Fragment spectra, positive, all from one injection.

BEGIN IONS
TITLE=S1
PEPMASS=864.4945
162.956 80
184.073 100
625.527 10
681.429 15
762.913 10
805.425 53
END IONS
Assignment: Likely the lipid PC 40:10 (C48H76NO8P, [M+K]+). This ion alone may not settle the call. Confidence 0.84. RT = 6.5 min CE 30.
Peak formulas, by exact mass: m/z 162.956 C2H5KO4P+

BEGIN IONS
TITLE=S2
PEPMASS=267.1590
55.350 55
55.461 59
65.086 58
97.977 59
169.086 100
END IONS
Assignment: Ion formula probably C15H23O4+. Some main peaks are unassigned, so the spectrum may be mixed. RT = 6.5 min CE 30.

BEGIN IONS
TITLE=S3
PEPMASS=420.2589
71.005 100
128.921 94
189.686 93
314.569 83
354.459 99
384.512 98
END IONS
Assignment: Ion formula probably C20H38NO8+. This scan alone may not settle the call. Some main peaks are unassigned, so the spectrum may be mixed. RT = 6.5 min CE 30.

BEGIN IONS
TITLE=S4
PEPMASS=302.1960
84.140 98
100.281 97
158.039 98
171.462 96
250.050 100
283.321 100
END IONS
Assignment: Ion formula probably C15H28NO5+. This scan alone may not settle the call. Some main peaks are unassigned, so the spectrum may be mixed. RT = 6.5 min CE 30.

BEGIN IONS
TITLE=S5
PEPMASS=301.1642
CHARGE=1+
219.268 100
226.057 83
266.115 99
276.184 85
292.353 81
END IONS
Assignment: Ion formula probably C15H25O6+. This ion alone may not settle the call. Some main peaks are unassigned, so the spectrum may be mixed. RT = 6.5 min CE 30.

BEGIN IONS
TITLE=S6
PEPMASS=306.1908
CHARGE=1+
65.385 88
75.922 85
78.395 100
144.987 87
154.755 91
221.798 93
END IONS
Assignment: Ion formula probably C14H28NO6+. This scan alone may not settle the call. Some main peaks are unassigned, so the spectrum may be mixed. RT = 6.5 min CE 30.

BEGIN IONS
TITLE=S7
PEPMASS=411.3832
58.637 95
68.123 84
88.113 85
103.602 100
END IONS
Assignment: Ion formula probably C26H51O3+. This scan alone may not settle the call. Some main peaks are unassigned, so the spectrum may be mixed. RT = 6.5 min CE 30.

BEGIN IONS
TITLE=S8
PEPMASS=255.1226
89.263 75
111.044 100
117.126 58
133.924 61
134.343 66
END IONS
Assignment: Ion formula probably C13H19O5+. This scan alone may not settle the call. Some main peaks are unassigned, so the spectrum may be mixed. The spectrum may be mixed. RT = 6.5 min CE 30.

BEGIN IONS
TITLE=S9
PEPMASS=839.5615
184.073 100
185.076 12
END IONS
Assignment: Composition C46H81NO10P+; not identified further. What was isolated is the M+1 isotope of that ion. Confidence 0.96. RT = 6.5 min CE 30.

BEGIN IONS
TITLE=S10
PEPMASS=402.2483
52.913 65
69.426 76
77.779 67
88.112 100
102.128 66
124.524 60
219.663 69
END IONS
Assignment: Ion formula probably C20H36NO7+. This ion alone may not settle the call. Some main peaks are unassigned, so the spectrum may be mixed. The spectrum may be mixed. RT = 6.5 min CE 30.

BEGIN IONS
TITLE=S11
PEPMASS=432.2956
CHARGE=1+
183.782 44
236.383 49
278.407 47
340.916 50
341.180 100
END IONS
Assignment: Ion formula probably C22H42NO7+. This scan alone may not settle the call. Some main peaks are unassigned, so the spectrum may be mixed. The spectrum may be mixed. RT = 6.5 min CE 30.

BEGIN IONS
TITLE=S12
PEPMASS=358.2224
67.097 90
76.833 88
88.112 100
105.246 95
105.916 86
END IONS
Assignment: Ion formula probably C18H32NO6+. This ion alone may not settle the call. Some main peaks are unassigned, so the spectrum may be mixed. The spectrum may be mixed. RT = 6.5 min CE 30.

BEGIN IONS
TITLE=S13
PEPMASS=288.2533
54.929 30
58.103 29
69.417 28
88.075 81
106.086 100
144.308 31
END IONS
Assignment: C16H34NO3+; most likely C16H33NO3 as [M+H]+. No structure assigned. Confidence 0.73. RT = 6.5 min CE 30.
Possible structures for C16H33NO3 [M+H]+ (probability): Lauryl diethanolamide, CCCCCCCCCCCC(=O)N(CCO)CCO: 32%; not listed: 68%
Peak formulas, by exact mass: m/z 88.075 C4H10NO+; m/z 106.086 C4H12NO2+ (C12H22O lost)

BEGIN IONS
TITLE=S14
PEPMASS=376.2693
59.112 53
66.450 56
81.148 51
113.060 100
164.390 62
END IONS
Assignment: Ion formula probably C19H38NO6+. This scan alone may not settle the call. Some main peaks are unassigned, so the spectrum may be mixed. RT = 6.5 min CE 30.

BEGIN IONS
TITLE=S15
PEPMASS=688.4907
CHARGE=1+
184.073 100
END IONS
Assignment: Ion formula probably C37H71NO8P+. Confidence 0.85. RT = 6.5 min CE 30.
Peak formulas, by exact mass: m/z 184.073 C5H15NO4P+

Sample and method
MS platform: Thermo Orbitrap ID-X Tribrid
Study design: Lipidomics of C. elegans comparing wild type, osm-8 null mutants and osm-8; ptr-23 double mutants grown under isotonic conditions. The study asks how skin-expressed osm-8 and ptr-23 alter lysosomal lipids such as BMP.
Method: positive mode lipidomics, C18
Run type: pooled QC
Sample: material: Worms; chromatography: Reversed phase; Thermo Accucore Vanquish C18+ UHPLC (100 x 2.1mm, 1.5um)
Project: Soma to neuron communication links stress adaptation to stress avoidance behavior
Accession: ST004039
